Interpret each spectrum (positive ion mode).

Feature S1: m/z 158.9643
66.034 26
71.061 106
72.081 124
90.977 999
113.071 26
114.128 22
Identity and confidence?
No formula scored well. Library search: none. It comes off at 831 s.

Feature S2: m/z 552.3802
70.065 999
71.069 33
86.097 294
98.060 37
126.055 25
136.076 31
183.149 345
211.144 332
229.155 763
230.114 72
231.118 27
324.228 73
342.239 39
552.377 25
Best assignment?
Low-mass fragments fit 86.097 C5H12N+, 70.065 C4H8N+. Possible markers: 86.097 (leucine or isoleucine immonium), 70.065 (proline immonium). Formula candidates: C33H50N3O4+ 0.39. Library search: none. It comes off at 349 s.

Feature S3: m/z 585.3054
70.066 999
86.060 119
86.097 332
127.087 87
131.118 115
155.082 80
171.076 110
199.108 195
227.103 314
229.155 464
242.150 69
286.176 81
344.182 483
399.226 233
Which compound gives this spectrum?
Low-mass fragments fit 171.076 C7H11N2O3+, 155.082 C7H11N2O2+, 131.118 C6H15N2O+, 127.087 C6H11N2O+, 86.097 C5H12N+, 86.060 C4H8NO+, 70.066 C4H8N+. Possible markers: 86.097 (leucine or isoleucine immonium), 70.066 (proline immonium). No formula scored well. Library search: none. It comes off at 155 s.

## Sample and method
Species: Bacteroides thetaiotaomicron
Instrument: Q Exactive
Preparation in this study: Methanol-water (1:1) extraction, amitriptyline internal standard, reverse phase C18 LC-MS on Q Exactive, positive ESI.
Material: culture supernatant
Setting: anaerobic
Treatment: phloretin
Time: 12 h
Extract: methanol-water (1:1)
Strain: VPI-5482
Medium: diluted BHI
Dose: 100 uL
Method: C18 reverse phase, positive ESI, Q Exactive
Dataset: Bacteroides thetaiotaomicron
Tags: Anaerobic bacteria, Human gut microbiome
